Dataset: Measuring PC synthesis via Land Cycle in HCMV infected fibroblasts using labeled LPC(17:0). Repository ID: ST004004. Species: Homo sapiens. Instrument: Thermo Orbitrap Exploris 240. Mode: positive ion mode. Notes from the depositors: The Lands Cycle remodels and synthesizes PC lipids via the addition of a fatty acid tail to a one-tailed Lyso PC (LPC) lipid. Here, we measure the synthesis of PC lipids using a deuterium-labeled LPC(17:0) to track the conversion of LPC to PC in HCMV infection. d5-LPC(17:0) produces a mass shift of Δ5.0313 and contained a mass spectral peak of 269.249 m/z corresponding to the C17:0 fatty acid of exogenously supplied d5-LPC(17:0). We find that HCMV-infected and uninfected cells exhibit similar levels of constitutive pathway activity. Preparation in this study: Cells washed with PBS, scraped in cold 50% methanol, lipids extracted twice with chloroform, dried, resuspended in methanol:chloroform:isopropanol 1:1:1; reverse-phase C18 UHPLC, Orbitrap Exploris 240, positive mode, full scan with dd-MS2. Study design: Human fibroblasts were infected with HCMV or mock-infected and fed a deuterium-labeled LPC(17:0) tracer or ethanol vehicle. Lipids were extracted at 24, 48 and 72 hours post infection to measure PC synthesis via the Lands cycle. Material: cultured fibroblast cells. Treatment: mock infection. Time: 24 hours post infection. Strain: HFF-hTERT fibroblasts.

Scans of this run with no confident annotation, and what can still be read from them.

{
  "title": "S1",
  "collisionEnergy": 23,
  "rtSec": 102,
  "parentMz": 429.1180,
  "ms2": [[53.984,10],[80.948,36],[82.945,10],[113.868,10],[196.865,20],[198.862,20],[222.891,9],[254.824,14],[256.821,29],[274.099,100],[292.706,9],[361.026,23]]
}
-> Tentative composition C22H21O9+. This scan alone may not settle the call. Some main peaks are unassigned, so the spectrum may be mixed.

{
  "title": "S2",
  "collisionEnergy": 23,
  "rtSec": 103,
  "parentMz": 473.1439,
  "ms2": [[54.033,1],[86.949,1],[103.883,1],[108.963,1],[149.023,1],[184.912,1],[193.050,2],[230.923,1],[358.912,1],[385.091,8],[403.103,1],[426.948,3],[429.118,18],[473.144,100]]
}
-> [M+H]+ of C24H24O10; a weak lead is O=C1OCCOCCOC(=O)c2cccc(c2)C(=O)OCCOCCOC(=O)c2cccc1c2 or something close to it. Confidence 0.52.
Peaks: 473.144 C24H25O10+ (precursor); 429.118 C22H21O9+ (C2H4O lost); 403.103 C20H19O9+ (C4H6O lost); 385.091 C20H17O8+ (C4H8O2 lost); 193.050 C10H9O4+; 149.023 C8H5O3+
Ranked candidates for C24H24O10 [M+H]+: 30% O=C1OCCOCCOC(=O)c2ccc(cc2)C(=O)OCCOCCOC(=O)c2ccc1cc2; 26% O=C1OCCOCCOC(=O)c2cccc(c2)C(=O)OCCOCCOC(=O)c2cccc1c2; 5% O=C1OCCOCCOC(=O)c2ccccc2C(=O)OCCOCCOC(=O)c2ccccc21; 39% something else

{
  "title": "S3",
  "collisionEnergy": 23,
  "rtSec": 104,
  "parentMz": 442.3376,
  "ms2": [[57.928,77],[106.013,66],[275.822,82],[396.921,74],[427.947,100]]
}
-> Tentative composition C21H48NO8+. This scan alone may not settle the call.
